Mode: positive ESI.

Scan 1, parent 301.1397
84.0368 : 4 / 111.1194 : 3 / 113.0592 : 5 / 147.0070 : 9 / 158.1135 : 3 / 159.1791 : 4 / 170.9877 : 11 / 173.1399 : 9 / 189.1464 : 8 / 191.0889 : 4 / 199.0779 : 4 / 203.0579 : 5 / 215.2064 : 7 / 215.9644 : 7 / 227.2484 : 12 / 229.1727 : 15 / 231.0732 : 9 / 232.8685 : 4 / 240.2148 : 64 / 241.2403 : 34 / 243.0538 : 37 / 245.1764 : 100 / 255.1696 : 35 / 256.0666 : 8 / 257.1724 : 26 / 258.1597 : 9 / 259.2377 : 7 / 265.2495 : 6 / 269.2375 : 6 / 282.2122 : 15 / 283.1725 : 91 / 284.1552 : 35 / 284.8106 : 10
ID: Tentative composition C16H22NaO4+. This scan alone may not settle the call. Much of the strong signal is not assigned to this ion. Elutes at 25.9 min.

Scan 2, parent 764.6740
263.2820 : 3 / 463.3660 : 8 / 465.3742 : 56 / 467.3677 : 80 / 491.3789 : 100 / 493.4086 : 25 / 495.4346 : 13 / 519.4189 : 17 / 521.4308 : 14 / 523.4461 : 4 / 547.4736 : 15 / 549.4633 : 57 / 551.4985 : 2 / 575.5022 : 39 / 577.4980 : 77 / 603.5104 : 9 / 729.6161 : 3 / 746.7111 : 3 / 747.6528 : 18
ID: Ion formula C47H90NO6+; adduct and structure open. Much of the strong signal is not assigned to this ion. Elutes at 26.0 min.

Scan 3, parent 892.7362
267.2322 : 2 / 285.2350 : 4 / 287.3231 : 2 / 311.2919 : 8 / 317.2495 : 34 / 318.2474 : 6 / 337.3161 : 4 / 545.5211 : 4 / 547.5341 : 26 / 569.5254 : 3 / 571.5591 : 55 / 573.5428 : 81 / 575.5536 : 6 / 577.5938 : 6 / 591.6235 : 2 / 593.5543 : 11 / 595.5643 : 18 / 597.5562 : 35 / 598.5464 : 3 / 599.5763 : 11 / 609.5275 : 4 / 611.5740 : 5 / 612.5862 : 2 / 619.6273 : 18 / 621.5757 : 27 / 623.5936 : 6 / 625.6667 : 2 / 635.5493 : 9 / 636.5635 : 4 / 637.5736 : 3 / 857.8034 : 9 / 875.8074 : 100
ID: Tentative composition C57H98NO6+. Elutes at 26.1 min.

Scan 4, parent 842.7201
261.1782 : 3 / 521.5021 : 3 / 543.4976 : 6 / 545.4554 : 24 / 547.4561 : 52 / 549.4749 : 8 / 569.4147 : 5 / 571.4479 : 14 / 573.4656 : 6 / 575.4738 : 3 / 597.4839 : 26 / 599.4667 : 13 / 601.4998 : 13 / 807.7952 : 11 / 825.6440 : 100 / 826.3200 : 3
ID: Ion formula C53H96NO6+; adduct and structure open. Much of the strong signal is not assigned to this ion. Elutes at 26.2 min.

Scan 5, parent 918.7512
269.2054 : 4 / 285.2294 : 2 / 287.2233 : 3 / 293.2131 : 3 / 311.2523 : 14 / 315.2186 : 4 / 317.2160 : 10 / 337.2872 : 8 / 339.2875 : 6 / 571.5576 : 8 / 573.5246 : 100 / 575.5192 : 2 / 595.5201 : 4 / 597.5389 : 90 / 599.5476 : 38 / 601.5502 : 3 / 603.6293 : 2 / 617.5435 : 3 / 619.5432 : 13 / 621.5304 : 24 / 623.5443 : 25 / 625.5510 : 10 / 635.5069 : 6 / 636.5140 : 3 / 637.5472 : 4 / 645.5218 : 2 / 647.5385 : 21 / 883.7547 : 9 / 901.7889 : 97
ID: Tentative composition C59H100NO6+. Likely class: Glycerolipids. Elutes at 26.2 min.
Peak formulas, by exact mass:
- 337.2872: C25H37+
- 339.2875: C21H39O3+
- 573.5246: C38H69O3+
- 597.5389: C44H69+
- 619.5432: C43H71O2+
- 621.5304: C38H71NO5+•
- 623.5443: C45H69N+•
- 647.5385: C44H71O3+

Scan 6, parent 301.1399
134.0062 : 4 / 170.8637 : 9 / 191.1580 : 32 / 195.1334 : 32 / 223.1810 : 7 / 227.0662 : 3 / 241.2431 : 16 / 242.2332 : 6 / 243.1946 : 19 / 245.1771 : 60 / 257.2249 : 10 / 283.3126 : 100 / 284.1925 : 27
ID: Tentative composition C16H22NaO4+. This scan alone may not settle the call. Much of the strong signal is not assigned to this ion. Elutes at 26.3 min.

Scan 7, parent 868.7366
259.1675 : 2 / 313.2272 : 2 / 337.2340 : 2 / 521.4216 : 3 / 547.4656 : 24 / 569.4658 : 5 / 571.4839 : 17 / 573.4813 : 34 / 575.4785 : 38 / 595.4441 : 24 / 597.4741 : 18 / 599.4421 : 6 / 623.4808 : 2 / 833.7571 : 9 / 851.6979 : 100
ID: Tentative composition C55H98NO6+. This scan alone may not settle the call. Elutes at 26.3 min.

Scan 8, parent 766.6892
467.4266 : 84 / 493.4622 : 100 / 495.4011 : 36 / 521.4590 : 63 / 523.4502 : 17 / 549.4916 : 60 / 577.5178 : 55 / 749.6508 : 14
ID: Ion C47H92NO6+, likely [M+NH4]+ of C47H88O6; structure open. Elutes at 26.4 min.

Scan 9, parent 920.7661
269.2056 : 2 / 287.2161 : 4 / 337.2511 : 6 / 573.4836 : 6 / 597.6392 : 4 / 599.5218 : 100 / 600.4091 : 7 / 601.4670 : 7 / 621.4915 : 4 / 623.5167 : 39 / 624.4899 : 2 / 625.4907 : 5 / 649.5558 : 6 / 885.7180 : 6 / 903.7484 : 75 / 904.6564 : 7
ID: Ion C59H102NO6+, likely [M+NH4]+ of C59H98O6; structure open. Elutes at 26.5 min.

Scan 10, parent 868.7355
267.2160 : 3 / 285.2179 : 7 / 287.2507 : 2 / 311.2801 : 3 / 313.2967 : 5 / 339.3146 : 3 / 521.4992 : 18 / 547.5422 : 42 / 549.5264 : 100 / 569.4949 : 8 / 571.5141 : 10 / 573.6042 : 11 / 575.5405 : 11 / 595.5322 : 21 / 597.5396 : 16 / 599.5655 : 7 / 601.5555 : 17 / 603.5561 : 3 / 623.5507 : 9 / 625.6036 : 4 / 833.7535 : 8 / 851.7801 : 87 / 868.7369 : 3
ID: Tentative composition C55H98NO6+. Likely class: Glycerolipids. Elutes at 26.5 min.
Peak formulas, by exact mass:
- 547.5422: C37H71O2+
- 569.4949: C38H65O3+
- 575.5405: C38H71O3+
- 601.5555: C40H73O3+
- 868.7369: C55H98NO6+ (precursor)

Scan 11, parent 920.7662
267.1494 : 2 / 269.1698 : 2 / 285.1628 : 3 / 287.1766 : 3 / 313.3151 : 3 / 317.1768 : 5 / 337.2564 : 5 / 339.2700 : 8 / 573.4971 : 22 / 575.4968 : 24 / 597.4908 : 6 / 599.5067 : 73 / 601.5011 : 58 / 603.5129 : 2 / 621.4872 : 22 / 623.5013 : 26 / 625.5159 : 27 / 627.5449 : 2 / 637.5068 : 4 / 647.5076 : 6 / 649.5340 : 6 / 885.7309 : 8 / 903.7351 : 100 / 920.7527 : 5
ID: Ion formula C59H102NO6+; adduct and structure open. Elutes at 26.6 min.

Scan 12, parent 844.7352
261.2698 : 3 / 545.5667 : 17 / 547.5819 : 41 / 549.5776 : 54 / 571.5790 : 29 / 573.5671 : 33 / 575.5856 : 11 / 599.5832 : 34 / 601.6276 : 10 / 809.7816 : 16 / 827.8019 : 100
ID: Tentative composition C53H98NO6+. Elutes at 26.6 min.

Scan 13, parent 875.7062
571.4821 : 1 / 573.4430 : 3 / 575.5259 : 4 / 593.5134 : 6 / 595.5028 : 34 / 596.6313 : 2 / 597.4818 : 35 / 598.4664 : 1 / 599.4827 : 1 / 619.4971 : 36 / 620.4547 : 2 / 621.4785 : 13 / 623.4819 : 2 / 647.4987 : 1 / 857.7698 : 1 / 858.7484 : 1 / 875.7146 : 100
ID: Tentative composition C55H96NaO6+. This scan alone may not settle the call. Elutes at 26.7 min.
Peak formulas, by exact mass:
- 575.5259: C34H71O6+
- 595.5028: C38H68NaO3+
- 597.4818: C37H66NaO4+
- 875.7146: C55H96NaO6+ (precursor)

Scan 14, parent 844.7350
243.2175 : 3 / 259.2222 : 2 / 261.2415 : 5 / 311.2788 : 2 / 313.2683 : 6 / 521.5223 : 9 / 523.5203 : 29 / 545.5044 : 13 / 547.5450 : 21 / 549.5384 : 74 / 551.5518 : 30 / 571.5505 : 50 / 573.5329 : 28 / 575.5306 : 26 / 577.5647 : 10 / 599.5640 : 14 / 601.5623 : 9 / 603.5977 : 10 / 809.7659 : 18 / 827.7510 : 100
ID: Tentative composition C53H98NO6+. Likely class: Glycerolipids. Elutes at 26.8 min.
Peak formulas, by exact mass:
- 261.2415: C15H33O3+
- 547.5450: C37H71O2+
- 549.5384: C40H69+
- 551.5518: C40H71+
- 599.5640: C40H73NO2+•

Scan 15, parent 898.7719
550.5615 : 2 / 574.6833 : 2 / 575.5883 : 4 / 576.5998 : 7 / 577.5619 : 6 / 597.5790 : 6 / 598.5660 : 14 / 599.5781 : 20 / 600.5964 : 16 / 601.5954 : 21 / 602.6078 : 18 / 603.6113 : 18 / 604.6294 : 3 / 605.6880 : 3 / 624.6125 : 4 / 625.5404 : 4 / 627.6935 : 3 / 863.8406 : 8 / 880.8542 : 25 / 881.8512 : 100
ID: Ion formula C57H102NO6+; adduct and structure open. What was isolated is the M+2 isotope of that ion. Elutes at 26.8 min.

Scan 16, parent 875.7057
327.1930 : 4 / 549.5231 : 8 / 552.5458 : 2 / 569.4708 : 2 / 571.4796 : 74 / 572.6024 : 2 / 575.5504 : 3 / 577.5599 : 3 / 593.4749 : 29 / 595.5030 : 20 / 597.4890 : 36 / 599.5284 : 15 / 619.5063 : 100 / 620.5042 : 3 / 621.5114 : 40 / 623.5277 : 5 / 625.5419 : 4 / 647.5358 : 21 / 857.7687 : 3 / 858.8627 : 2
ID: Ion C55H96NaO6+, likely [M+Na]+ of C55H96O6; structure open. Likely class: Glycerolipids. This scan alone may not settle the call. Elutes at 26.9 min.
Peak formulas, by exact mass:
- 595.5030: C38H68NaO3+
- 597.4890: C39H65O4+
- 621.5114: C38H69O6+
- 625.5419: C38H73O6+
- 647.5358: C42H72NaO3+

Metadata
Instrument: LTQ Velos ETD
Sample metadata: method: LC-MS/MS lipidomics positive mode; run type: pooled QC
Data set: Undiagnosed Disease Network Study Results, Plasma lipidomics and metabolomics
